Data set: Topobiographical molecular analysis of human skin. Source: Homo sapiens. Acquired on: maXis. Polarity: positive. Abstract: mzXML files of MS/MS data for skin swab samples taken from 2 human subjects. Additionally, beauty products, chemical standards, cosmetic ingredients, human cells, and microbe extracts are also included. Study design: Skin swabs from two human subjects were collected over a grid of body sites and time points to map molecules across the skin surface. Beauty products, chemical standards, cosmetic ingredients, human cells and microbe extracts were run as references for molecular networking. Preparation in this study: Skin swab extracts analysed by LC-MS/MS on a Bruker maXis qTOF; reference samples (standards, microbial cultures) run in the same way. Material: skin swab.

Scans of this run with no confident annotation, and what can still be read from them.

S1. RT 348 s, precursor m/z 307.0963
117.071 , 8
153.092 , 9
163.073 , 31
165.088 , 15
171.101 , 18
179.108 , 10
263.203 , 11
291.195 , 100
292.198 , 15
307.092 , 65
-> Composition C17H16NaO4+; not identified further. Another ion of the same compound would help confirm this. Some main peaks are unassigned, so the spectrum may be mixed.

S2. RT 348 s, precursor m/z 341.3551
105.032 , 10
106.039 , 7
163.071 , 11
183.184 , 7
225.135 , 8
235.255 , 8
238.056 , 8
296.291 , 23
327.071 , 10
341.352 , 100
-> Best ion formula, uncertain: C21H45N2O+. A better scan would help confirm this.

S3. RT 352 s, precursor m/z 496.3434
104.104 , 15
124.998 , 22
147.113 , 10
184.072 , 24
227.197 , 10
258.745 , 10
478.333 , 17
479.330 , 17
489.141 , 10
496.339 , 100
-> Losses from the precursor: H2O to 478.333. Best ion formula, uncertain: C24H51NO7P+.

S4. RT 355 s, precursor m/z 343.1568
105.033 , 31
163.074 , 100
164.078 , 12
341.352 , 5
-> [M+H]+ of C20H22O5; best candidate, uncertain: Di(propylene glycol) dibenzoate, CC(COCC(C)OC(=O)c1ccccc1)OC(=O)c1ccccc1. A better scan would help confirm this.
Chance of each structure for C20H22O5 [M+H]+: Di(propylene glycol) dibenzoate, CC(COCC(C)OC(=O)c1ccccc1)OC(=O)c1ccccc1 0.52; 3-(3-benzoyloxypropoxy)propyl benzoate, O=C(OCCCOCCCOC(=O)c1ccccc1)c1ccccc1 0.07; 2-(2-benzoyloxypropoxy)propyl benzoate, CC(COC(=O)c1ccccc1)OCC(C)OC(=O)c1ccccc1 0.06; none of these 0.35

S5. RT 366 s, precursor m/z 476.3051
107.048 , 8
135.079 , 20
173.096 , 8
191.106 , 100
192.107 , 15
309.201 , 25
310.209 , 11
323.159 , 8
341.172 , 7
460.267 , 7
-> Best ion formula, uncertain: C27H42NO6+. A better scan would help confirm this.
Chance of each structure for C27H38O6 [M+NH4]+: CCCCOCCOCC(O)COc1ccc(C(C)(C)c2ccc(OCC3CO3)cc2)cc1 0.27; none of these 0.73

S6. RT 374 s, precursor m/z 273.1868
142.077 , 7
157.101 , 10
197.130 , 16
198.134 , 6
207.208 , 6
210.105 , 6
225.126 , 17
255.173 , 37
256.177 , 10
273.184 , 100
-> Fragment formulas: 255.173 C18H23O+, 225.126 C16H17O+, 197.130 C15H17+, 157.101 C12H13+. [M+H]+ of C18H24O2; best candidate, uncertain: Galaxolidone, CC1COC(=O)c2cc3c(cc21)C(C)(C)C(C)C3(C)C.
Chance of each structure for C18H24O2 [M+H]+: Galaxolidone, CC1COC(=O)c2cc3c(cc21)C(C)(C)C(C)C3(C)C 0.52; none of these 0.48

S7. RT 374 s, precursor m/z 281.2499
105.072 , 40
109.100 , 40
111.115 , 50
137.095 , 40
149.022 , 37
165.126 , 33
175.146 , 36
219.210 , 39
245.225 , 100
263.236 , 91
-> Peaks explained: 263.236 C18H31O+, 245.225 C18H29+, 111.115 C8H15+, 109.100 C8H13+. Likely formula C18H32O2 ([M+H]+, ion C18H33O2+).

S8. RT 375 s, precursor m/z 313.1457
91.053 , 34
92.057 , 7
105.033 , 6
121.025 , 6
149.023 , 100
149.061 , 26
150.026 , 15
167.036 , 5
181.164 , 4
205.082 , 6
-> Likely formula C19H20O4 ([M+H]+, ion C19H21O4+). A better scan would help confirm this.

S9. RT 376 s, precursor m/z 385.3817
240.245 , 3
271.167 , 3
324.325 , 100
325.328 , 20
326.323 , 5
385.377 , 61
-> Best ion formula, uncertain: C23H49N2O2+. A better scan would help confirm this.
Chance of each structure for C23H48N2O2 [M+H]+: N,N-dimethyl-3-(octadecanoylamino)propan-1-amine oxide, CCCCCCCCCCCCCCCCCC(=O)NCCC[N+](C)(C)[O-] 0.31; none of these 0.69

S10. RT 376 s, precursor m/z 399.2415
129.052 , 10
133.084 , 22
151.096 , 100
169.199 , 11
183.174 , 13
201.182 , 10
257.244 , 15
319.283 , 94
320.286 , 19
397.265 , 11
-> Losses from the precursor: SO3 to 319.283. Tentatively 2-[2-(2-dodecoxyethoxy)ethoxy]ethyl hydrogen sulfate, CCCCCCCCCCCCOCCOCCOCCOS(=O)(=O)O or a related isomer (C18H38O7S, [M+H]+). Likely class: Organic sulfuric acids and derivatives.
Chance of each structure for C18H38O7S [M+H]+: 2-[2-(2-dodecoxyethoxy)ethoxy]ethyl hydrogen sulfate, CCCCCCCCCCCCOCCOCCOCCOS(=O)(=O)O 0.50; none of these 0.50

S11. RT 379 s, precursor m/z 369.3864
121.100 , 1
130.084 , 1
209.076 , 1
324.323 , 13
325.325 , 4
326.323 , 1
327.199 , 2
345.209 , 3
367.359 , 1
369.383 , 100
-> [M+H]+ of C23H48N2O; probably Stearamidopropyl dimethylamine, CCCCCCCCCCCCCCCCCC(=O)NCCCN(C)C or a near isomer. Likely class: Fatty Acyls. A better scan would help confirm this.
Chance of each structure for C23H48N2O [M+H]+: Stearamidopropyl dimethylamine, CCCCCCCCCCCCCCCCCC(=O)NCCCN(C)C 0.73; none of these 0.27

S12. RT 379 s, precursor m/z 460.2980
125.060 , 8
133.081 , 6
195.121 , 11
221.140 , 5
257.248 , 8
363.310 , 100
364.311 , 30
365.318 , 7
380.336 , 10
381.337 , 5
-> Likely formula C20H42O8S ([M+NH4]+, ion C20H46NO8S+). A better scan would help confirm this.
Chance of each structure for C20H42O8S [M+NH4]+: CCCCCCCCCCCCOCCOCCOCCOCCOS(=O)(=O)O 0.45; none of these 0.55

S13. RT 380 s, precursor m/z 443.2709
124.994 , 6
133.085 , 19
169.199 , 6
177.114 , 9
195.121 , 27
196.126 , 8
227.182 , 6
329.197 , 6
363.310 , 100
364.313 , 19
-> Assigned ions: 363.310 C20H43O5+, 133.085 C6H13O3+. Tentatively CCCCCCCCCCCCOCCOCCOCCOCCOS(=O)(=O)O or a related isomer (C20H42O8S, [M+H]+).
Chance of each structure for C20H42O8S [M+H]+: CCCCCCCCCCCCOCCOCCOCCOCCOS(=O)(=O)O 0.54; none of these 0.46

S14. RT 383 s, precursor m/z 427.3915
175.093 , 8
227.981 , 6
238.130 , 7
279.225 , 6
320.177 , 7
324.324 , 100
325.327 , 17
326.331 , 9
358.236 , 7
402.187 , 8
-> Best ion formula, uncertain: C25H51N2O3+.
Chance of each structure for C25H50N2O3 [M+H]+: carboxymethyl-dimethyl-[3-(octadecanoylamino)propyl]azanium, CCCCCCCCCCCCCCCCCC(=O)NCCC[N+](C)(C)CC(=O)[O-] 0.44; none of these 0.56

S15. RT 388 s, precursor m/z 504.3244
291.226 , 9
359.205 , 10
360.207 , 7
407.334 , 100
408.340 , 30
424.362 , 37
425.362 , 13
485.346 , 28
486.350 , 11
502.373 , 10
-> Best ion formula, uncertain: C22H50NO9S+. A better scan would help confirm this.
